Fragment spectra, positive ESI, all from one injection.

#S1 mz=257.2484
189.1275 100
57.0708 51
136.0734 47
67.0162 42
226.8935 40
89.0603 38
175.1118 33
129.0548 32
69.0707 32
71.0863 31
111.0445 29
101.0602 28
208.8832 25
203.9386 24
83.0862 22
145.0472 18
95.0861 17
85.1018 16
Low-mass fragments fit 101.0602 C5H9O2+, 89.0603 C4H9O2+, 85.1018 C6H13+, 83.0862 C6H11+, 71.0863 C5H11+, 69.0707 C5H9+. Possible markers: 89.0603 (polyethylene glycol unit). Formula: undetermined. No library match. Elutes at 1.9 min.

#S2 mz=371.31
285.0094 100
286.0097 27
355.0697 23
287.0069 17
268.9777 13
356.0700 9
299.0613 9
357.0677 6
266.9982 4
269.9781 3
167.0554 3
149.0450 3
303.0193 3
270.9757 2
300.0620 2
Reads as siloxane background ion. Confidence 0.95. Elutes at 2.0 min.

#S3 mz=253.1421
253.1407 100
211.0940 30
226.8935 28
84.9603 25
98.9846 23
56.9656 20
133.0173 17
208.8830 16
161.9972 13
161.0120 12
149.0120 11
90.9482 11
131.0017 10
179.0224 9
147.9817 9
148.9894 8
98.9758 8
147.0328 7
Formula: undetermined. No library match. Elutes at 1.9 min.

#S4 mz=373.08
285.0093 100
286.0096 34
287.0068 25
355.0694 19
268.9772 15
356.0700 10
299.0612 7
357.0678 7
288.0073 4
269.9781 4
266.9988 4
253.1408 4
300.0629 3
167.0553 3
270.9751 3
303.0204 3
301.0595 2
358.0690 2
Reads as siloxane background ion. Confidence 0.95. Elutes at 2.0 min.

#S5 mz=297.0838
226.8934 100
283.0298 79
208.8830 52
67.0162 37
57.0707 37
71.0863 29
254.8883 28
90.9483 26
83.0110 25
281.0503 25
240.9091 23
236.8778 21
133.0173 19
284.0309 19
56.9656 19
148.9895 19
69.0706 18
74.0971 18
Low-mass fragments fit 74.0971 C4H12N+, 71.0863 C5H11+, 69.0706 C5H9+, 57.0707 C4H9+. Formula: undetermined. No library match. Elutes at 1.9 min.

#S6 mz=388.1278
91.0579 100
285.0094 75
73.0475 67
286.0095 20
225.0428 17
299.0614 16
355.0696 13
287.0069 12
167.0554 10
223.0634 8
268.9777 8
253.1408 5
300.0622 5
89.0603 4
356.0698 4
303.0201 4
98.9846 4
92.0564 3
Reads as siloxane background ion. Confidence 0.95. Elutes at 2.0 min.

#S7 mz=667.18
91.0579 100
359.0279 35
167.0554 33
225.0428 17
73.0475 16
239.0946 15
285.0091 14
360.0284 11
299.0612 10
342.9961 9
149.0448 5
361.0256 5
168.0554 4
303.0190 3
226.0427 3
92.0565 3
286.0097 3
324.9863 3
Reads as siloxane background ion. Confidence 0.95. Elutes at 2.0 min.

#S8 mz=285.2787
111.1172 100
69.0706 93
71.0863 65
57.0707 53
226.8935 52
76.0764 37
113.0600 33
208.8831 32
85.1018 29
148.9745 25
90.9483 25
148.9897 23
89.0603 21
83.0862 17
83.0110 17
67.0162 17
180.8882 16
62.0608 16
Low-mass fragments fit 111.1172 C8H15+, 89.0603 C4H9O2+, 85.1018 C6H13+, 83.0862 C6H11+, 76.0764 C3H10NO+, 71.0863 C5H11+, 69.0706 C5H9+, 62.0608 C2H8NO+. Possible markers: 89.0603 (polyethylene glycol unit). Formula: undetermined. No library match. Elutes at 2.0 min.

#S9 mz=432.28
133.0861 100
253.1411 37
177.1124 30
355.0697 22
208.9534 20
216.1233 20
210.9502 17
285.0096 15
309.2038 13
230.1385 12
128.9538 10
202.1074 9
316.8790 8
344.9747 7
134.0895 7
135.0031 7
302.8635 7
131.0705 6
Low-mass fragments fit 133.0861 C6H13O3+, 131.0705 C6H11O3+. Possible markers: 133.0861 (polyethylene glycol unit). Formula: undetermined. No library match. Elutes at 1.9 min.

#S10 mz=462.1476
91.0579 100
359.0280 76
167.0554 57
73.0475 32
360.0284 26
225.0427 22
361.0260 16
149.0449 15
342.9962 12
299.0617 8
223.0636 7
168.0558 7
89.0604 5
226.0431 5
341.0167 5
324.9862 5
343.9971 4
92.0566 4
Reads as siloxane background ion. Confidence 0.95. Elutes at 2.0 min.

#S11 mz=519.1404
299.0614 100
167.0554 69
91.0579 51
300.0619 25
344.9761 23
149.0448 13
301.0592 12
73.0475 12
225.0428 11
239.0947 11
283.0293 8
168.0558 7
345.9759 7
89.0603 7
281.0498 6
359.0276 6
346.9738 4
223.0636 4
Reads as siloxane background ion. Confidence 0.95. Elutes at 2.0 min.

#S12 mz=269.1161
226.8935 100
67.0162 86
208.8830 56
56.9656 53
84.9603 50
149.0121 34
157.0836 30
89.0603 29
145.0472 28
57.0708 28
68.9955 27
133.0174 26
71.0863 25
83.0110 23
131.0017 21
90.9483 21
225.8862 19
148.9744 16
Low-mass fragments fit 89.0603 C4H9O2+, 71.0863 C5H11+. Possible markers: 89.0603 (polyethylene glycol unit). Formula: undetermined. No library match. Elutes at 1.9 min.

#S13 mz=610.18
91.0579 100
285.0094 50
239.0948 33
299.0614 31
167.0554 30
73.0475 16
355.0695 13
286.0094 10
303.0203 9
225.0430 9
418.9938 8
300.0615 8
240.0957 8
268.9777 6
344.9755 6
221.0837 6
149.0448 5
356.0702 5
Reads as siloxane background ion. Confidence 0.95. Elutes at 2.0 min.

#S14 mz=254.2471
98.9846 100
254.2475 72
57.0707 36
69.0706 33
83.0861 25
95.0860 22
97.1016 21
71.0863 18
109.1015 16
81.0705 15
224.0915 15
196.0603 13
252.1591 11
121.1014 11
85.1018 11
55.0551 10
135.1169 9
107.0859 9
Low-mass fragments fit 109.1015 C8H13+, 97.1016 C7H13+, 95.0860 C7H11+, 85.1018 C6H13+, 83.0861 C6H11+, 81.0705 C6H9+, 71.0863 C5H11+, 69.0706 C5H9+, 57.0707 C4H9+, 55.0551 C4H7+. Formula: undetermined. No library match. Elutes at 1.9 min.

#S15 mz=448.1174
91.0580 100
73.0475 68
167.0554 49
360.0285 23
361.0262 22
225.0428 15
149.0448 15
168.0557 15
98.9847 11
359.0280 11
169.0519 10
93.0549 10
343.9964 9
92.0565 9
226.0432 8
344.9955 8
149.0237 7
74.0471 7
Low-mass fragments fit 168.0557 C10H6N3+, 93.0549 C3H9O3+. Formula: undetermined. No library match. Elutes at 1.9 min.

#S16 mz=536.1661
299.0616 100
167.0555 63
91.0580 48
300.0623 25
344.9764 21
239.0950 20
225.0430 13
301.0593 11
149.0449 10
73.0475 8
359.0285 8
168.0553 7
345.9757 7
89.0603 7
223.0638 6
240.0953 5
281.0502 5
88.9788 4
Reads as siloxane background ion. Confidence 0.95. Elutes at 1.9 min.

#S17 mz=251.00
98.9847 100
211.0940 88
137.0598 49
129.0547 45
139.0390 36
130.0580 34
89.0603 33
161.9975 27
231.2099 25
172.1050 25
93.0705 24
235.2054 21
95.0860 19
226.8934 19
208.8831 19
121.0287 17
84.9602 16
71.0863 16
Formula: undetermined. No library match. Elutes at 2.0 min.

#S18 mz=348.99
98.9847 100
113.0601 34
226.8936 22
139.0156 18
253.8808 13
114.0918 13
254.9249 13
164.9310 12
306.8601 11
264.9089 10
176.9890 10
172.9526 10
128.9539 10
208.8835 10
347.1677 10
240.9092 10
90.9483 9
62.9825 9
Low-mass fragments fit 114.0918 C6H12NO+, 113.0601 C6H9O2+. Formula: undetermined. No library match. Elutes at 1.9 min.

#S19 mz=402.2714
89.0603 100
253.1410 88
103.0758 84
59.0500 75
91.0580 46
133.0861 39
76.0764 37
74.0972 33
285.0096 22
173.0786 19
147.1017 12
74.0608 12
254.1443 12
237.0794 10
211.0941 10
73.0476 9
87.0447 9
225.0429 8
Low-mass fragments fit 133.0861 C6H13O3+, 103.0758 C5H11O2+, 89.0603 C4H9O2+, 87.0447 C4H7O2+, 76.0764 C3H10NO+, 74.0972 C4H12N+, 74.0608 C3H8NO+, 59.0500 C3H7O+. Possible markers: 133.0861 (polyethylene glycol unit), 89.0603 (polyethylene glycol unit). Formula: undetermined. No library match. Elutes at 1.9 min.

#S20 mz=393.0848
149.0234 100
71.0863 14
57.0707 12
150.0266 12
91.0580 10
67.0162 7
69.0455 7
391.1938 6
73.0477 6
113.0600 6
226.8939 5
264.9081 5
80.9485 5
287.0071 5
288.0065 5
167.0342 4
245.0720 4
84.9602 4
Low-mass fragments fit 113.0600 C6H9O2+, 71.0863 C5H11+, 69.0455 C3H5N2+. Formula: undetermined. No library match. Elutes at 1.9 min.

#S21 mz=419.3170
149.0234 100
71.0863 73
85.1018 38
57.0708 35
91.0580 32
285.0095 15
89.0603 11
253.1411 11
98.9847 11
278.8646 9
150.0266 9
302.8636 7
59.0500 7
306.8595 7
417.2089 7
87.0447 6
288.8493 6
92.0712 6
Low-mass fragments fit 92.0712 C3H10NO2+, 89.0603 C4H9O2+, 87.0447 C4H7O2+, 85.1018 C6H13+, 71.0863 C5H11+, 59.0500 C3H7O+. Formula: undetermined. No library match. Elutes at 1.9 min.

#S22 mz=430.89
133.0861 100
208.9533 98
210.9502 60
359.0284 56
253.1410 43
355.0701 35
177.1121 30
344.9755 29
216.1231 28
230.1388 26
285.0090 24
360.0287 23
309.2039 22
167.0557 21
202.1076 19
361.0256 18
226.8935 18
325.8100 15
Low-mass fragments fit 133.0861 C6H13O3+. Possible markers: 133.0861 (polyethylene glycol unit). Formula: undetermined. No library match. Elutes at 2.0 min.

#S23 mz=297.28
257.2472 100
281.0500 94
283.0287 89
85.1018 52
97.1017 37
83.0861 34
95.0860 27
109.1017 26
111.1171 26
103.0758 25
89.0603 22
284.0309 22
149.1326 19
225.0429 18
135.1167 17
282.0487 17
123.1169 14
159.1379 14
Low-mass fragments fit 123.1169 C9H15+, 111.1171 C8H15+, 109.1017 C8H13+, 103.0758 C5H11O2+, 97.1017 C7H13+, 95.0860 C7H11+, 89.0603 C4H9O2+, 85.1018 C6H13+, 83.0861 C6H11+. Possible markers: 89.0603 (polyethylene glycol unit). Formula: undetermined. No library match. Elutes at 1.9 min.

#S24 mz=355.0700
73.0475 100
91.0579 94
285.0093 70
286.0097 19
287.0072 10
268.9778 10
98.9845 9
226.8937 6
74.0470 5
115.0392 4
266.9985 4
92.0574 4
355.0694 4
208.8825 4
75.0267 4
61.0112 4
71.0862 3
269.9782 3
Reads as siloxane background ion. Confidence 0.95. Elutes at 2.0 min.

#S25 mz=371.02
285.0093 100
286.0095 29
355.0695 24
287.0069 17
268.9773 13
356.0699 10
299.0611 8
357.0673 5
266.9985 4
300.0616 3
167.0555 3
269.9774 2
Reads as siloxane background ion. Confidence 0.95. Elutes at 1.9 min.

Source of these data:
Organism or sample type: Theonella swinhoei
Acquired on: Q Exactive
Preparation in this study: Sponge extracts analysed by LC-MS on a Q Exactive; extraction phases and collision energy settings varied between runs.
Data set: Theonella swinhoei (white chemotype)
MassIVE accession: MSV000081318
